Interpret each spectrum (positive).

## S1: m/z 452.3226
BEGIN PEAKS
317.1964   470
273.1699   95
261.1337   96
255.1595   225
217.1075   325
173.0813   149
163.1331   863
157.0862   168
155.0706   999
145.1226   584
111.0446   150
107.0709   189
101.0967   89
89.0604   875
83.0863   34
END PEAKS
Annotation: Main product ions: 217.1075 C10H17O5+, 163.1331 C8H19O3+, 155.0706 C8H11O3+, 145.1226 C8H17O2+, 107.0709 C4H11O3+, 89.0604 C4H9O2+. [M+NH4]+ of C22H42O8, probably Bis[2-(2-butoxyethoxy)ethyl] hexandioate, CCCCOCCOCCOC(=O)CCCCC(=O)OCCOCCOCCCC. Eluted at 6.2 min.
Possible structures for C22H42O8 [M+NH4]+ (probability): Bis[2-(2-butoxyethoxy)ethyl] hexandioate, CCCCOCCOCCOC(=O)CCCCC(=O)OCCOCCOCCCC, p=0.71; bis[2-(2-butoxyethoxy)ethyl] 2-propylpropanedioate, CCCCOCCOCCOC(=O)C(CCC)C(=O)OCCOCCOCCCC, p=0.03; not listed, p=0.26

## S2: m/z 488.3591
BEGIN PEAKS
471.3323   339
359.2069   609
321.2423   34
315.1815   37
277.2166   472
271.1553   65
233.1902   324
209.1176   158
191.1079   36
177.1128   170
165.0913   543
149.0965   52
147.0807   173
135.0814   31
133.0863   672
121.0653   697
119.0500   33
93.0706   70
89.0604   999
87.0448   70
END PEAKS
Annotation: Fragments: 359.2069 C18H31O7+, 121.0653 C8H9O+. [M+NH4]+ of C26H46O7, probably CC(C)(C)CC(C)(C)c1ccc(OCCOCCOCCOCCOCCOCCO)cc1. Class: Benzene and substituted derivatives. Eluted at 6.2 min.
Possible structures for C26H46O7 [M+NH4]+ (probability): CC(C)(C)CC(C)(C)c1ccc(OCCOCCOCCOCCOCCOCCO)cc1, p=0.78; not listed, p=0.22

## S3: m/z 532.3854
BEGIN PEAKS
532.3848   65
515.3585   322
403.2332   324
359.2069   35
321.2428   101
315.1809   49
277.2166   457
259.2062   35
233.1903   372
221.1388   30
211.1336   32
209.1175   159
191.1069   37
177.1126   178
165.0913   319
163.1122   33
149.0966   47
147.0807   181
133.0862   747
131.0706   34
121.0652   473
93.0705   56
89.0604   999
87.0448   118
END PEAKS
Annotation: [M+NH4]+ of C28H50O8, probably CC(C)(C)CC(C)(C)c1ccc(OCCOCCOCCOCCOCCOCCOCCO)cc1. Class: Benzene and substituted derivatives. Eluted at 6.2 min.
Possible structures for C28H50O8 [M+NH4]+ (probability): CC(C)(C)CC(C)(C)c1ccc(OCCOCCOCCOCCOCCOCCOCCO)cc1, p=0.74; not listed, p=0.26

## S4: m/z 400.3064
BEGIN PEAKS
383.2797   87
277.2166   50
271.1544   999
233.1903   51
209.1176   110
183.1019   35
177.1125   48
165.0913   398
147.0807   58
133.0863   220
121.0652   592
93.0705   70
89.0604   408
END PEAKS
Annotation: Peaks explained: 271.1544 C14H23O5+, 165.0913 C10H13O2+, 121.0652 C8H9O+. [M+NH4]+ of C22H38O5, probably Triton X-45(n=4), CC(C)(C)CC(C)(C)c1ccc(OCCOCCOCCOCCO)cc1. Class: Benzene and substituted derivatives. Eluted at 6.3 min.
Possible structures for C22H38O5 [M+NH4]+ (probability): Triton X-45(n=4), CC(C)(C)CC(C)(C)c1ccc(OCCOCCOCCOCCO)cc1, p=0.79; not listed, p=0.21

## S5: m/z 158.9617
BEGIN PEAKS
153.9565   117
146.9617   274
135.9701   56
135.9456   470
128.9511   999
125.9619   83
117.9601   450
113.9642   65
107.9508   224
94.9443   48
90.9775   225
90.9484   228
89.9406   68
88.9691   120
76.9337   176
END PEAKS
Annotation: Reads as inorganic or metal-containing ion. Eluted at 6.2 min.

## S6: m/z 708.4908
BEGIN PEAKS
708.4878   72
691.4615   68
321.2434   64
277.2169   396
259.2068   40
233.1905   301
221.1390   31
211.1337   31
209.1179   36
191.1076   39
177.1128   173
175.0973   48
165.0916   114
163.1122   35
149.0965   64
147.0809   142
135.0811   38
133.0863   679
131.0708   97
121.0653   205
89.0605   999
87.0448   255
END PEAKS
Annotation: Tentatively Octoxynol-11, CC(C)(C)CC(C)(C)c1ccc(OCCOCCOCCOCCOCCOCCOCCOCCOCCOCCOCCO)cc1 (C36H66O12, [M+NH4]+). Eluted at 6.1 min.
Possible structures for C36H66O12 [M+NH4]+ (probability): Octoxynol-11, CC(C)(C)CC(C)(C)c1ccc(OCCOCCOCCOCCOCCOCCOCCOCCOCCOCCOCCO)cc1, p=0.58; CCCCCCCCc1ccc(OCCOCCOCCOCCOCCOCCOCCOCCOCCOCCOCCO)cc1, p=0.08; not listed, p=0.34

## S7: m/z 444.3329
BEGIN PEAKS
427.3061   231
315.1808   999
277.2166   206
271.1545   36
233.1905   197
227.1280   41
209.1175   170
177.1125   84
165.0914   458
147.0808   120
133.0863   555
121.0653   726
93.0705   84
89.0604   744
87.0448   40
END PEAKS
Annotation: Peaks explained: 315.1808 C16H27O6+, 165.0914 C10H13O2+, 121.0653 C8H9O+. [M+NH4]+ of C24H42O6, probably CC(C)(C)CC(C)(C)c1ccc(OCCOCCOCCOCCOCCO)cc1. Class: Benzene and substituted derivatives. Eluted at 6.3 min.
Possible structures for C24H42O6 [M+NH4]+ (probability): CC(C)(C)CC(C)(C)c1ccc(OCCOCCOCCOCCOCCO)cc1, p=0.77; not listed, p=0.23

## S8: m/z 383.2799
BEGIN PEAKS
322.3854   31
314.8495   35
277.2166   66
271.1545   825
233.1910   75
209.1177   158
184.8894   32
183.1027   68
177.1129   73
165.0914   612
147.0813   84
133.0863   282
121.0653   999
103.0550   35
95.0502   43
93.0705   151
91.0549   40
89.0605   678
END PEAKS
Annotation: [M+H]+ of C22H38O5, probably Triton X-45(n=4), CC(C)(C)CC(C)(C)c1ccc(OCCOCCOCCOCCO)cc1. Eluted at 6.3 min.
Possible structures for C22H38O5 [M+H]+ (probability): Triton X-45(n=4), CC(C)(C)CC(C)(C)c1ccc(OCCOCCOCCOCCO)cc1, p=0.76; not listed, p=0.24

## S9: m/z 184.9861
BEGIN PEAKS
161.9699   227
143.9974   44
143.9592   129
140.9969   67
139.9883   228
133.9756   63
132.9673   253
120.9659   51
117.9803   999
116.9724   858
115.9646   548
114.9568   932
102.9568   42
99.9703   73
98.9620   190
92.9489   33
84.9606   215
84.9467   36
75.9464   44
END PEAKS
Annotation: Reads as inorganic or metal-containing ion. Eluted at 6.5 min.

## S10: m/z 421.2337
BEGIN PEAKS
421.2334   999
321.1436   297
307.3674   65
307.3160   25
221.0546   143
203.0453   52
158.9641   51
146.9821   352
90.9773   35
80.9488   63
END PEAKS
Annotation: The ion is C18H39NaO7P+. This scan alone may not settle the call. Eluted at 6.4 min.

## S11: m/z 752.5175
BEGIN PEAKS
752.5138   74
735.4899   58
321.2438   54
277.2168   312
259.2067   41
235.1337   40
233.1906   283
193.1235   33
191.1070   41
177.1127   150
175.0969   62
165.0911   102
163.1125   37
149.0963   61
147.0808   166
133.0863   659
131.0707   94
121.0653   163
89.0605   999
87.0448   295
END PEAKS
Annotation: Assigned ions: 277.2168 C18H29O2+, 133.0863 C6H13O3+, 89.0605 C4H9O2+, 87.0448 C4H7O2+. Tentatively CC(C)(C)CC(C)(C)c1ccc(OCCOCCOCCOCCOCCOCCOCCOCCOCCOCCOCCOCCO)cc1 (C38H70O13, [M+NH4]+). Eluted at 6.1 min.
Possible structures for C38H70O13 [M+NH4]+ (probability): CC(C)(C)CC(C)(C)c1ccc(OCCOCCOCCOCCOCCOCCOCCOCCOCCOCCOCCOCCO)cc1, p=0.59; CCCCCCCCc1ccc(OCCOCCOCCOCCOCCOCCOCCOCCOCCOCCOCCOCCO)cc1, p=0.08; not listed, p=0.33

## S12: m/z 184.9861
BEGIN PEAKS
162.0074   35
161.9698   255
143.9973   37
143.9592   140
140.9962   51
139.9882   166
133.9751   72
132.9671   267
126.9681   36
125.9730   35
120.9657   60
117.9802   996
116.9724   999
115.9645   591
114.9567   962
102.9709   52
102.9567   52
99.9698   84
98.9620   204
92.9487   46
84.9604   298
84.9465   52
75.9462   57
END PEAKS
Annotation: Reads as inorganic or metal-containing ion. Eluted at 6.0 min.

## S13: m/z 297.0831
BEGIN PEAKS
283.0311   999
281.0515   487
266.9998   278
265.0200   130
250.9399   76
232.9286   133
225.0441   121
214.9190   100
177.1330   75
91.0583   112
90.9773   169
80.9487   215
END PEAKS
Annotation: Reads as iron adduct ion (FeC10H25O4S+). Eluted at 6.6 min.

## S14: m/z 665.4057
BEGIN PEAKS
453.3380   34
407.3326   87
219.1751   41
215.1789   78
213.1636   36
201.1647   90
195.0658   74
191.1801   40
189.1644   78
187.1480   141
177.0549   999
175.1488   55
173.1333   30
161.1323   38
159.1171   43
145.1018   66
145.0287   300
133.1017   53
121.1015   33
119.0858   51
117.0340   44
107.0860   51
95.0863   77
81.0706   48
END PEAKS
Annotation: Fragments: 407.3326 C29H43O+, 201.1647 C15H21+, 189.1644 C14H21+, 177.0549 C10H9O3+, 145.0287 C9H5O2+, 95.0863 C7H11+. Likely formula C40H56O8 ([M+H]+, ion C40H57O8+). Class: Prenol lipids. Eluted at 6.3 min.
Possible structures for C40H56O8 [M+H]+ (probability): 3-O-trans-Feruloyleuscaphic acid, COc1cc(C=CC(=O)OC2C(O)CC3(C)C(CCC4(C)C3CC=C3C5C(C(=O)O)(CCC(C)C5(C)O)CCC34C)C2(C)C)ccc1O, p=0.14; COc1cc(C=CC(=O)OCC2(C)C(O)C(O)CC3(C)C2CCC2(C)C3CC=C3C4CC(C)(C)CCC4(C(=O)O)CCC32C)ccc1O (in silico), p=0.03; not listed, p=0.83

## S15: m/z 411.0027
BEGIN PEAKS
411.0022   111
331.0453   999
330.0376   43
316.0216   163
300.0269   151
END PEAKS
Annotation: Best ion formula, uncertain: C16H11O11S+. Eluted at 5.5 min.

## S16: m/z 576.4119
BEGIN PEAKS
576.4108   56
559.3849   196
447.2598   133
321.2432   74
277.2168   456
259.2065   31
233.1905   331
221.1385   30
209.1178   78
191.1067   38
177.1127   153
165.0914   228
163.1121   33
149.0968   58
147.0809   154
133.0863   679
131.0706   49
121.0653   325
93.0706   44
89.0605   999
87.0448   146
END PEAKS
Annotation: Peaks explained: 277.2168 C18H29O2+, 233.1905 C16H25O+, 133.0863 C6H13O3+, 89.0605 C4H9O2+. Tentatively Anapoe-X-114, CC(C)(C)CC(C)(C)c1ccc(OCCOCCOCCOCCOCCOCCOCCOCCO)cc1 (C30H54O9, [M+NH4]+). Eluted at 6.2 min.
Possible structures for C30H54O9 [M+NH4]+ (probability): Anapoe-X-114, CC(C)(C)CC(C)(C)c1ccc(OCCOCCOCCOCCOCCOCCOCCOCCO)cc1, p=0.53; CCCCCCCCc1ccc(OCCOCCOCCOCCOCCOCCOCCOCCO)cc1, p=0.11; not listed, p=0.36

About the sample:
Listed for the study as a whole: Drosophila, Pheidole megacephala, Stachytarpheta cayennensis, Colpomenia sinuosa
Acquired on: Q Exactive
This injection: latitude and longitude as deposited: 21.63 N, 158.04 W; method: C18 reverse phase, positive mode, Q Exactive; extract: methanol-water (7:3)
Data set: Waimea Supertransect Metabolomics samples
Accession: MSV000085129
